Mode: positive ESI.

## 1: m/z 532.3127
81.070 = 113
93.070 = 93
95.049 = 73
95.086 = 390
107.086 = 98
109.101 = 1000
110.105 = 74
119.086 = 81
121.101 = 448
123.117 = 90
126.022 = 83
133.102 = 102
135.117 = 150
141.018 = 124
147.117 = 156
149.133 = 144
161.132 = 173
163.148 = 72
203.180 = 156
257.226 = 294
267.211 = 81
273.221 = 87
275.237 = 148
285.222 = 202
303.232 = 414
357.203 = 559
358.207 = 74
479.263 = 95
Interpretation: Ion C26H46NO10+, likely [M+NH4]+ of C26H42O10; structure open. RT = 3.6 min.
Annotated peaks: m/z 479.263 C26H39O8+; m/z 303.232 C20H31O2+; m/z 285.222 C20H29O+; m/z 275.237 C19H31O+; m/z 273.221 C19H29O+; m/z 267.211 C20H27+; m/z 257.226 C19H29+; m/z 203.180 C15H23+; m/z 163.148 C12H19+; m/z 161.132 C12H17+; m/z 149.133 C11H17+; m/z 147.117 C11H15+; m/z 141.018 C6H5O4+; m/z 135.117 C10H15+; m/z 133.102 C10H13+; m/z 123.117 C9H15+; m/z 121.101 C9H13+; m/z 119.086 C9H11+; m/z 109.101 C8H13+; m/z 107.086 C8H11+; m/z 95.086 C7H11+; m/z 95.049 C6H7O+; m/z 93.070 C7H9+; m/z 81.070 C6H9+

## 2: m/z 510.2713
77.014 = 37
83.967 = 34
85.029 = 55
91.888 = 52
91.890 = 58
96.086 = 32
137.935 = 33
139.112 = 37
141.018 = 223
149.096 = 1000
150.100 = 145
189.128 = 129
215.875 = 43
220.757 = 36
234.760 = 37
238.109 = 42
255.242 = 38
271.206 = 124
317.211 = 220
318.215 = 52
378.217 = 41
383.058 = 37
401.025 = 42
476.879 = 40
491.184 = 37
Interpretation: Ion formula probably C26H40NO9+. A better scan would help confirm this. RT = 3.8 min.
Annotated peaks: m/z 317.211 C20H29O3+; m/z 271.206 C19H27O+; m/z 238.109 C12H16NO4+; m/z 189.128 C13H17O+; m/z 149.096 C10H13O+; m/z 141.018 C6H5O4+; m/z 85.029 C4H5O2+

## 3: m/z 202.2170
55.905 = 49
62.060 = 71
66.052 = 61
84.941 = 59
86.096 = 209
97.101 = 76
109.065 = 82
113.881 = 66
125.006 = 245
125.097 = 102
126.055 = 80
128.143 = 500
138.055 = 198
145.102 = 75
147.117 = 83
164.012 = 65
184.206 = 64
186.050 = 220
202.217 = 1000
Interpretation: Ion formula probably C12H28NO+. RT = 3.7 min

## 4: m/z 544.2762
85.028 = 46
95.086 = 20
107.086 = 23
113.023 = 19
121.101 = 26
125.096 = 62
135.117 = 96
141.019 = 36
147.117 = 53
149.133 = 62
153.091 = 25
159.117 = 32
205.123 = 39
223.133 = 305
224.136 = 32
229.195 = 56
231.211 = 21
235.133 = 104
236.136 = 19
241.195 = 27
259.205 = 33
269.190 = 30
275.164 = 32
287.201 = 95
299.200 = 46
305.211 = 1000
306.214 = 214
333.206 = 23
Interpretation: Ion formula probably C26H42NO11+. RT = 3.7 min.
Annotated peaks: m/z 305.211 C19H29O3+; m/z 299.200 C20H27O2+; m/z 287.201 C19H27O2+; m/z 235.133 C14H19O3+; m/z 229.195 C17H25+; m/z 223.133 C13H19O3+; m/z 149.133 C11H17+; m/z 147.117 C11H15+; m/z 135.117 C10H15+; m/z 125.096 C8H13O+; m/z 85.028 C4H5O2+

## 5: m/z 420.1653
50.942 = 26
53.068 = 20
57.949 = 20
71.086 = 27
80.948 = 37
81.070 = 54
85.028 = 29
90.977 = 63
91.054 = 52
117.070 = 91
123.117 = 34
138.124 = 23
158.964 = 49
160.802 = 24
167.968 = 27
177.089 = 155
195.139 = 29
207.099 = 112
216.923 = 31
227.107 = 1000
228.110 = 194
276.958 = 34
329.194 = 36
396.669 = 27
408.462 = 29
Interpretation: Ion C21H26NO8+, likely [M+NH4]+ of C21H22O8; structure open. RT = 3.8 min.
Ranked candidates for C21H22O8 [M+NH4]+: O=C(O)C1OC(Oc2ccc3c(c2)OCC(c2ccccc2)C3)C(O)C(O)C1O (in silico) 0.16; something else 0.84
Annotated peaks: m/z 227.107 C15H15O2+; m/z 117.070 C9H9+; m/z 91.054 C7H7+; m/z 81.070 C6H9+

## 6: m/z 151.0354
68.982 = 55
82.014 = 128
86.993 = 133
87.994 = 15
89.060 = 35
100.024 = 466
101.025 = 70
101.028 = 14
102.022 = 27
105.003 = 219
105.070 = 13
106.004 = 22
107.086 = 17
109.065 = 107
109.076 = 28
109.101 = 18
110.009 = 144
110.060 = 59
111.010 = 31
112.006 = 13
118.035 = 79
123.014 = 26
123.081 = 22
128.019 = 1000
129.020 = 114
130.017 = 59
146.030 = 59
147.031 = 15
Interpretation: Reads as magnesium adduct ion (MgC5H7N2O2+). RT = 3.6 min

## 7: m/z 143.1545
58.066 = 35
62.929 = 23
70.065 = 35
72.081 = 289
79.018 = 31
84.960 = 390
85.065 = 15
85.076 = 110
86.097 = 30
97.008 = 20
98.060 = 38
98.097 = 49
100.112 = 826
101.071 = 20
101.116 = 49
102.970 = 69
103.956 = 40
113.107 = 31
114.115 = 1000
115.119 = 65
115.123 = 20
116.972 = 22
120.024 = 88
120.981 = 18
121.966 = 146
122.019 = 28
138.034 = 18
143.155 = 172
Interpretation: Ion C8H19N2+, likely [M+H]+ of C8H18N2; structure open. RT = 3.7 min.
Annotated peaks: m/z 143.155 C8H19N2+ (precursor); m/z 100.112 C6H14N+; m/z 98.097 C6H12N+; m/z 85.076 C4H9N2+; m/z 72.081 C4H10N+

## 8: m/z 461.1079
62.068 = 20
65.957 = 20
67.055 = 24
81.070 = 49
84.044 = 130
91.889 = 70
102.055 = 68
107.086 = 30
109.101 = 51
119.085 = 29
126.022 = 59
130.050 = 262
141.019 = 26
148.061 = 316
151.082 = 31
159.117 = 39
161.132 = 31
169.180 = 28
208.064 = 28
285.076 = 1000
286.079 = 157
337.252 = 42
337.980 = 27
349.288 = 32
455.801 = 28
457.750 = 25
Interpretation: Ion C22H21O11+, likely [M+H]+ of C22H20O11; structure open. RT = 3.6 min.
Ranked candidates for C22H20O11 [M+H]+: Oroxyloside, COc1c(OC2OC(C(=O)O)C(O)C(O)C2O)cc2oc(-c3ccccc3)cc(=O)c2c1O 0.30; Acacetin 7-O-glucuronide, COc1ccc(-c2cc(=O)c3c(O)cc(OC4OC(C(=O)O)C(O)C(O)C4O)cc3o2)cc1 0.07; Wogonoside, COc1c(OC2OC(C(=O)O)C(O)C(O)C2O)cc(O)c2c(=O)cc(-c3ccccc3)oc12 0.04; something else 0.59
Annotated peaks: m/z 285.076 C16H13O5+; m/z 109.101 C8H13+; m/z 81.070 C6H9+

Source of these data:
Source: Mus musculus
Acquired on: Q Exactive
Study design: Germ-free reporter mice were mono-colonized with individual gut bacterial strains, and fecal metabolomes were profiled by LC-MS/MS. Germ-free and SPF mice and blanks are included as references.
Treatment: none (germ-free)
Genotype: germ-free
Material: feces
Study: Mono-Colonized GF Reporter Mice
